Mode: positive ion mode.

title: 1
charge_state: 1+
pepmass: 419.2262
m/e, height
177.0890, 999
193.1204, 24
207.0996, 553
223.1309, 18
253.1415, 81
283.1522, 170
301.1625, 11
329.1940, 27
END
[M+H]+ of C16H30N6O7; best candidate, uncertain: COCN(COC)c1nc(N(COC)COC)nc(N(COC)COC(C)=O)n1. Likely class: Organonitrogen compounds. tR 323 s.
Fragment ions: m/z 207.0996 C8H11N6O+ | m/z 177.0890 C7H9N6+
Ranked candidates for C16H30N6O7 [M+H]+: 0.50 COCN(COC)c1nc(N(COC)COC)nc(N(COC)COC(C)=O)n1 | 0.50 something else

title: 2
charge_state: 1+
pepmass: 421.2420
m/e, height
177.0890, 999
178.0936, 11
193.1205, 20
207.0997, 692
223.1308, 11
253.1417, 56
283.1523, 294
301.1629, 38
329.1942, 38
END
[M+H]+ of C16H32N6O7, probably COCOCN(COC)c1nc(N(COC)COC)nc(N(COC)COC)n1. tR 318 s.
Fragment ions: m/z 283.1523 C10H23N2O7+ | m/z 253.1417 C9H21N2O6+ | m/z 207.0997 C8H11N6O+ | m/z 177.0890 C7H9N6+
Ranked candidates for C16H32N6O7 [M+H]+: 0.76 COCOCN(COC)c1nc(N(COC)COC)nc(N(COC)COC)n1 | 0.24 something else

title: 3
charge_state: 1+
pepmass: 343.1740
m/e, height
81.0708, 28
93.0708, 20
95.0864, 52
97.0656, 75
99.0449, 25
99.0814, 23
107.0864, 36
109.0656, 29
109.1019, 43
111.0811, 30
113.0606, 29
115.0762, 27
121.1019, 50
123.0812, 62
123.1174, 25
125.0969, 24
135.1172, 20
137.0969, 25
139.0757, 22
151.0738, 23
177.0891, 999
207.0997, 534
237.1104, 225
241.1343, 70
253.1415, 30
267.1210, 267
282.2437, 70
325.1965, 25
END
Tentative formulas, best first: C15H28NaO7+ 0.11. By mass alone: 123.0812 C8H11O+, 97.0656 C6H9O+, 95.0864 C7H11+. tR 320 s.

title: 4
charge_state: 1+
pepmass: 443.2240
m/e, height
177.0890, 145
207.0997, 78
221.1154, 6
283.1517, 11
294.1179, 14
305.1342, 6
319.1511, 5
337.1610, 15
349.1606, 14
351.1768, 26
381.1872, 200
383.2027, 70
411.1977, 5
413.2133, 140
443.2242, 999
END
[M+Na]+ of C16H32N6O7; a weak lead is COCOCN(COC)c1nc(N(COC)COC)nc(N(COC)COC)n1 or something close to it. tR 310 s.
Fragment ions: m/z 443.2242 precursor | m/z 413.2133 C15H30N6NaO6+ (CH2O lost) | m/z 383.2027 C14H28N6NaO5+ (C2H4O2 lost) | m/z 381.1872 C14H26N6NaO5+ (C2H6O2 lost) | m/z 351.1768 C13H24N6NaO4+ (C3H8O3 lost) | m/z 337.1610 C12H22N6NaO4+ | m/z 294.1179 C10H17N5NaO4+
Ranked candidates for C16H32N6O7 [M+Na]+: 0.20 COCOCN(COC)c1nc(N(COC)COC)nc(N(COC)COC)n1 | 0.04 COCN(COC)c1nc(N(COC)COC)nc(N(COC)COCCO)n1 (in silico) | 0.76 something else

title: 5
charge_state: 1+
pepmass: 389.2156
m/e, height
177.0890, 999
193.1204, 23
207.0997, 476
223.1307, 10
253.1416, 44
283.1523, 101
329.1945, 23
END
C15H29N6O6+; most likely C15H28N6O6 as [M+H]+. No structure assigned. tR 323 s.
Fragment ions: m/z 283.1523 C11H19N6O3+ | m/z 207.0997 C8H11N6O+ | m/z 177.0890 C7H9N6+
Ranked candidates for C15H28N6O6 [M+H]+: 0.10 COCN(COC)c1nc(N(COC)COC)nc(N2COC(C)OC2)n1 | 0.03 COCN(COC)c1nc(N(COC)COC)nc(N(COC)C(C)=O)n1 (in silico) | 0.87 something else

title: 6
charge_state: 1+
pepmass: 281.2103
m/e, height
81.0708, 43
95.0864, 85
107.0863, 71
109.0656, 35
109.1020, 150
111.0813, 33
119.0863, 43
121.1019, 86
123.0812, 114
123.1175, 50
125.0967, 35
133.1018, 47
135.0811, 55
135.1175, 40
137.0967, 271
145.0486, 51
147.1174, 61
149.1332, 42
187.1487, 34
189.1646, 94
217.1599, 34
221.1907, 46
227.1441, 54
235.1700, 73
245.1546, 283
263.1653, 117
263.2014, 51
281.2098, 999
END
C15H30NaO3+; most likely C15H30O3 as [M+Na]+. No structure assigned. This ion alone may not settle the call. tR 349 s.
Fragment ions: m/z 281.2098 precursor | m/z 221.1907 C15H25O+ (H5NaO2 lost) | m/z 189.1646 C14H21+ (CH9NaO3 lost) | m/z 149.1332 C11H17+ | m/z 147.1174 C11H15+ | m/z 137.0967 C9H13O+ | m/z 135.1175 C10H15+ | m/z 133.1018 C10H13+ | m/z 125.0967 C8H13O+ | m/z 123.1175 C9H15+ | m/z 123.0812 C8H11O+ | m/z 121.1019 C9H13+ | m/z 119.0863 C9H11+ | m/z 111.0813 C7H11O+ | m/z 109.1020 C8H13+ | m/z 109.0656 C7H9O+ | m/z 107.0863 C8H11+ | m/z 95.0864 C7H11+ | m/z 81.0708 C6H9+

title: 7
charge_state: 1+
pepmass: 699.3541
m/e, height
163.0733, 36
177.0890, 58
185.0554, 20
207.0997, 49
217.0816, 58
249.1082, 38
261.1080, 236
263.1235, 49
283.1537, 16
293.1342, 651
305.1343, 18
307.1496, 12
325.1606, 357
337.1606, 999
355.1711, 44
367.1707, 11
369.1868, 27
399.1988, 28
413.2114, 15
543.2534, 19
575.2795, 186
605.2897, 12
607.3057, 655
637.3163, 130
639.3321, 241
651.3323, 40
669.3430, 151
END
Neutral losses: CH2O to 669.3430, C2H4O2 to 639.3321. tR 336 s.

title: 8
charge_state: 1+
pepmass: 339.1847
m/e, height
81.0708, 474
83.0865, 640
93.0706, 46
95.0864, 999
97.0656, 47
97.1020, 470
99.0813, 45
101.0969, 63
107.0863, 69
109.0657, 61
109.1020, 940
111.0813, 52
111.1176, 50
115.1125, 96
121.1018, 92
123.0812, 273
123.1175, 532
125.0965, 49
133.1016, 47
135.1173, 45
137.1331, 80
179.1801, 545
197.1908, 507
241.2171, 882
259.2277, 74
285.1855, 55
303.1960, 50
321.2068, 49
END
Tentative formulas, best first: C15H31O6S+ 0.82. If right, neutral C15H30O6S, [M+H]+. Assuming C15H31O6S+: fragments: 259.2277 C15H31O3+, 241.2171 C15H29O2+, 197.1908 C13H25O+, 179.1801 C13H23+, 137.1331 C10H17+, 135.1173 C10H15+, 133.1016 C10H13+, 125.0965 C8H13O+, 123.1175 C9H15+, 123.0812 C8H11O+, 121.1018 C9H13+, 115.1125 C7H15O+, 111.1176 C8H15+, 111.0813 C7H11O+, 109.1020 C8H13+, 109.0657 C7H9O+, 107.0863 C8H11+, 101.0969 C6H13O+, 99.0813 C6H11O+, 97.1020 C7H13+, 97.0656 C6H9O+, 95.0864 C7H11+, 93.0706 C7H9+, 83.0865 C6H11+, 81.0708 C6H9+. tR 346 s.

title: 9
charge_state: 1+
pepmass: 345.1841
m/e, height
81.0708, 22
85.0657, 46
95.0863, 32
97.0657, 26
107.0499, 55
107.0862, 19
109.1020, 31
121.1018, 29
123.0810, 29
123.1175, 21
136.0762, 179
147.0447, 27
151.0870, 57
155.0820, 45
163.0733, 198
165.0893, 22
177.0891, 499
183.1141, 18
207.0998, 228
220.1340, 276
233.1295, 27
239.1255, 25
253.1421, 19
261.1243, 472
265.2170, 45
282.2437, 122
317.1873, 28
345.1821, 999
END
By mass alone: 155.0820 C7H11N2O2+, 151.0870 C8H11N2O+, 136.0762 C8H10NO+, 123.0810 C8H11O+, 121.1018 C9H13+, 109.1020 C8H13+, 107.0499 C7H7O+, 97.0657 C6H9O+, 95.0863 C7H11+, 85.0657 C5H9O+. Possible markers: 136.0762 (tyrosine immonium). tR 314 s.

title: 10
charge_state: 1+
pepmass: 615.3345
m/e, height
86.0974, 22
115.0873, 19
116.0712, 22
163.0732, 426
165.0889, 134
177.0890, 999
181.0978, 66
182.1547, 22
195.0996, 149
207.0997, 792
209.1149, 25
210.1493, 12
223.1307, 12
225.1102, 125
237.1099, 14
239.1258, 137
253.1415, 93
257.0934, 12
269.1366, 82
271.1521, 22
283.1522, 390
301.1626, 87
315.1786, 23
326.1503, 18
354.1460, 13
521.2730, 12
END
Not annotated. tR 304 s.

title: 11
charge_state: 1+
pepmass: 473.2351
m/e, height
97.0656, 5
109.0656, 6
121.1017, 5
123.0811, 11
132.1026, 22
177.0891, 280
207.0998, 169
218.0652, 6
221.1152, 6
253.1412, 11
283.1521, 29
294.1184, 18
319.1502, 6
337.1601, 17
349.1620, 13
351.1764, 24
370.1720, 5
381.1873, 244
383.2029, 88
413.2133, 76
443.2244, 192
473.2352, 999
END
Ion formula probably C17H34N6NaO8+. tR 319 s.
Fragment ions: m/z 473.2352 precursor | m/z 443.2244 C16H32N6NaO7+ (CH2O lost) | m/z 413.2133 C15H30N6NaO6+ (C2H4O2 lost) | m/z 383.2029 C14H28N6NaO5+ (C3H6O3 lost) | m/z 381.1873 C14H26N6NaO5+ (C3H8O3 lost) | m/z 349.1620 C14H25N2O8+ | m/z 132.1026 C6H14NO2+ | m/z 123.0811 C8H11O+

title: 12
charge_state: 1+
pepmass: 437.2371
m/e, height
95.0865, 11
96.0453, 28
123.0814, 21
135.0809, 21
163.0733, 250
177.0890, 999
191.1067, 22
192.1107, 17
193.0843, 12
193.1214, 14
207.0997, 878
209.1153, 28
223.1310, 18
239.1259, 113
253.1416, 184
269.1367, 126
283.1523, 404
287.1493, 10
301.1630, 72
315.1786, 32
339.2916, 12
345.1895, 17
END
Ion formula probably C16H33N6O8+. This ion alone may not settle the call. tR 323 s.
Fragment ions: m/z 283.1523 C10H23N2O7+ | m/z 269.1367 C9H21N2O7+ | m/z 253.1416 C9H21N2O6+ | m/z 207.0997 C8H11N6O+ | m/z 177.0890 C7H9N6+ | m/z 163.0733 C6H7N6+

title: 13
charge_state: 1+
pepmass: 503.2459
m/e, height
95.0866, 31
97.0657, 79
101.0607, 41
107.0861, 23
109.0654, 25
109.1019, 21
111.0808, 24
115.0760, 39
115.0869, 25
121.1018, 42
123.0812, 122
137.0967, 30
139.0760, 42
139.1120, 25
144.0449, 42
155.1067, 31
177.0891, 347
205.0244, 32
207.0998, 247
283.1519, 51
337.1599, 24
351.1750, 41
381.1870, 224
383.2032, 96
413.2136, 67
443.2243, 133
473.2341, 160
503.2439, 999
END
Neutral losses: C2H4O2 to 443.2243. By mass alone: 137.0967 C9H13O+, 123.0812 C8H11O+, 121.1018 C9H13+, 115.0869 C5H11N2O+, 115.0760 C6H11O2+, 111.0808 C7H11O+, 109.1019 C8H13+, 109.0654 C7H9O+, 107.0861 C8H11+, 101.0607 C5H9O2+, 97.0657 C6H9O+, 95.0866 C7H11+. tR 328 s.

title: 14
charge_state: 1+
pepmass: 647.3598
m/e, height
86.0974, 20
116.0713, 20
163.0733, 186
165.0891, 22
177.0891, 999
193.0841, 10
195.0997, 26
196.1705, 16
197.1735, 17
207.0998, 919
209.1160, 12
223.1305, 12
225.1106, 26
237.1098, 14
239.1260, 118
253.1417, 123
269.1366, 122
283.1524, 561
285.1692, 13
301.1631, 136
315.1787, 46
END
Ion formula probably C24H47N12O9+. tR 347 s.
Fragment ions: m/z 239.1260 C9H15N6O2+ | m/z 207.0998 C8H11N6O+ | m/z 177.0891 C7H9N6+ | m/z 163.0733 C6H7N6+
Ranked candidates for C24H46N12O9 [M+H]+: 0.33 COCN(COC)c1nc(NCOCNc2nc(N(COC)COC)nc(N(COC)COC)n2)nc(N(COC)COC)n1 | 0.67 something else

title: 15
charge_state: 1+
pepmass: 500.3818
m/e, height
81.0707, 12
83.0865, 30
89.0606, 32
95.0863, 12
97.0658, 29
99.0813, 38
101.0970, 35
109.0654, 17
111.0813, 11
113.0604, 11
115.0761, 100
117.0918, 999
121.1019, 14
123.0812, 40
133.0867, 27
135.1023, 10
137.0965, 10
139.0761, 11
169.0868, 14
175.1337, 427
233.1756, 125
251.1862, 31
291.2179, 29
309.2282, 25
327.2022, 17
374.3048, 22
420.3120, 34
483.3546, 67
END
[M+NH4]+ of C24H50O9, probably PPG (8), CC(O)COC(C)COC(C)COC(C)COC(C)COC(C)COC(C)COC(C)CO. tR 325 s.
Fragment ions: m/z 483.3546 C24H51O9+ (NH3 lost) | m/z 233.1756 C12H25O4+ | m/z 175.1337 C9H19O3+ | m/z 117.0918 C6H13O2+ | m/z 115.0761 C6H11O2+
Ranked candidates for C24H50O9 [M+NH4]+: 0.76 PPG (8), CC(O)COC(C)COC(C)COC(C)COC(C)COC(C)COC(C)COC(C)CO | 0.05 OCCCOCCCOCCCOCCCOCCCOCCCOCCCOCCCO | 0.04 CC(O)COC(C)COC(C)COC(C)COCC(C)OCC(C)OCC(C)OCC(C)O | 0.15 something else

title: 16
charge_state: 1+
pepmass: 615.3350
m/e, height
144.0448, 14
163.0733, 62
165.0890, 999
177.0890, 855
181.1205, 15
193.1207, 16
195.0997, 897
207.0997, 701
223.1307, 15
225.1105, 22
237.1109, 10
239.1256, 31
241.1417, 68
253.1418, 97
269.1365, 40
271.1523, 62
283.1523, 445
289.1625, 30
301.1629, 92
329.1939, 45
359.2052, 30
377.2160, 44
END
Tentative formulas, best first: C29H52NaO12+ 0.12. tR 329 s.

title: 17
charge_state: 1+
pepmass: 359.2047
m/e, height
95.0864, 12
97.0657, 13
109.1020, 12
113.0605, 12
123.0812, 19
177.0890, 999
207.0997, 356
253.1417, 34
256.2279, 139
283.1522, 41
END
The ion is C14H27N6O5+. tR 332 s.
Fragment ions: m/z 283.1522 C11H19N6O3+ (C3H8O2 lost) | m/z 177.0890 C7H9N6+
Ranked candidates for C14H28N6O6 [M+H-H2O]+: 0.30 COCN(CO)c1nc(N(COC)COC)nc(N(COC)COC)n1 | 0.70 something else

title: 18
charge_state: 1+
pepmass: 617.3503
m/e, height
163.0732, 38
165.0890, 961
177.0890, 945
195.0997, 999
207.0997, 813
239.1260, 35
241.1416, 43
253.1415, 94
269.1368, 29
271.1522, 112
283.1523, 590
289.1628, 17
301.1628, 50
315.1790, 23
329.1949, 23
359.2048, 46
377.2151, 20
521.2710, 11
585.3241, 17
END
Ion formula probably C23H45N12O8+. tR 321 s.
Fragment ions: m/z 359.2048 C14H27N6O5+ | m/z 207.0997 C8H11N6O+ | m/z 195.0997 C7H11N6O+ | m/z 177.0890 C7H9N6+ | m/z 165.0890 C6H9N6+
Ranked candidates for C23H44N12O8 [M+H]+: 0.21 COCN(COC)c1nc(NCNc2nc(N(COC)COC)nc(N(COC)COC)n2)nc(N(COC)COC)n1 | 0.79 something else

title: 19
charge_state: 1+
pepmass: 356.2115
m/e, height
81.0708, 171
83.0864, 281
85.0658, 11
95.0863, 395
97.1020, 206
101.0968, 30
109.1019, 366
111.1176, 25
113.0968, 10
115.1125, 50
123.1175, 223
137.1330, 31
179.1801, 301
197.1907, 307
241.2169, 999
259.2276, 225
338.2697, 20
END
By mass alone: 123.1175 C9H15+, 109.1019 C8H13+, 97.1020 C7H13+, 95.0863 C7H11+, 83.0864 C6H11+, 81.0708 C6H9+. tR 344 s.

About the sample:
The study covers: Epicoccum, Bacillus
Instrument: Q Exactive
Preparation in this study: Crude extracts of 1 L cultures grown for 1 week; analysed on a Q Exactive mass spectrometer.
Time: 1 week
Material: crude extract of culture
Title: Florida Citrus Strains crude extracts - 02212020
MassIVE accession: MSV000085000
